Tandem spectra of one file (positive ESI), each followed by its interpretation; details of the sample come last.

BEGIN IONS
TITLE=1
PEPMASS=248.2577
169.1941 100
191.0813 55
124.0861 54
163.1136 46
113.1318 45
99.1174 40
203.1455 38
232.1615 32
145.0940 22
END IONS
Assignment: No confident match or formula. It comes off at 357 s.

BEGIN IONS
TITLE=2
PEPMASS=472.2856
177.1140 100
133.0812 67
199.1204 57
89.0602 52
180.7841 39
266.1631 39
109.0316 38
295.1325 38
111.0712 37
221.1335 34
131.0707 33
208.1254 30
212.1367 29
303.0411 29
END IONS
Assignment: By mass alone: 89.0602 C4H9O2+. Commonly read as 89.0602 (polyethylene glycol unit), though other structures fit. It comes off at 208 s.

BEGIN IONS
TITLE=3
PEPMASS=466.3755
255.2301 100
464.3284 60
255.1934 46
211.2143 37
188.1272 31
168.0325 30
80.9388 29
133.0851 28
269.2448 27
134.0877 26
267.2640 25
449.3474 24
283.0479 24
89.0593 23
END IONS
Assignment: Ion formula C24H52NO7+; adduct and structure open. A better scan would help confirm this. Some main peaks are unassigned, so the spectrum may be mixed. It comes off at 436 s.

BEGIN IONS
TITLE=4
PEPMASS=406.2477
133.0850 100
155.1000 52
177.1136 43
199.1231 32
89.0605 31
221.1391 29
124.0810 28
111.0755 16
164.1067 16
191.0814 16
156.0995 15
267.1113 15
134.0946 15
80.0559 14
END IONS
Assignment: By mass alone: 89.0605 C4H9O2+. Commonly read as 89.0605 (polyethylene glycol unit), though other structures fit. It comes off at 200 s.

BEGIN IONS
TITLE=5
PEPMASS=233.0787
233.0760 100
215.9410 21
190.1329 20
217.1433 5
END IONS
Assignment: Tentative composition C11H14NaO4+. Another ion of the same compound would help confirm this. It comes off at 105 s.

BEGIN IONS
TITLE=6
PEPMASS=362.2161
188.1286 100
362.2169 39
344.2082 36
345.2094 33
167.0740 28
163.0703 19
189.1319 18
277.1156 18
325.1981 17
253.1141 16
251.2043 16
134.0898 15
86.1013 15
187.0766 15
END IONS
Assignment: Unknown. It comes off at 209 s.

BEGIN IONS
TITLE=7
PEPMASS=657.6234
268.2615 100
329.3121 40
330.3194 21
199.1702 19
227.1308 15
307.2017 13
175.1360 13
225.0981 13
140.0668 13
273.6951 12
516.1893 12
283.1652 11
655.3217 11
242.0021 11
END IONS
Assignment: Tentative composition C38H81N4O4+. Another ion of the same compound would help confirm this. It comes off at 329 s.

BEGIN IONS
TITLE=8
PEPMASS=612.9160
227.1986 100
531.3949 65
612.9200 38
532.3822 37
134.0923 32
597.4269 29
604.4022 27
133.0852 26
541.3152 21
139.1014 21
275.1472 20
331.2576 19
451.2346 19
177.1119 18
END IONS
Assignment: Not annotated. It comes off at 389 s.

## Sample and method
Organism or sample type: Homo sapiens
MS platform: maXis
Study design: Skin swabs from healthy volunteers were collected weekly over 9 weeks while beauty product use was stopped, then a set of common products was applied, then normal routines resumed. The study asks how personal care products change skin chemistry and how long their ingredients persist.
Sample metadata: material: skin swab, Face; treatment: common beauty products applied; clinical group: healthy; time: week 5.5; method: C18 positive ESI, maXis Q-TOF
Title: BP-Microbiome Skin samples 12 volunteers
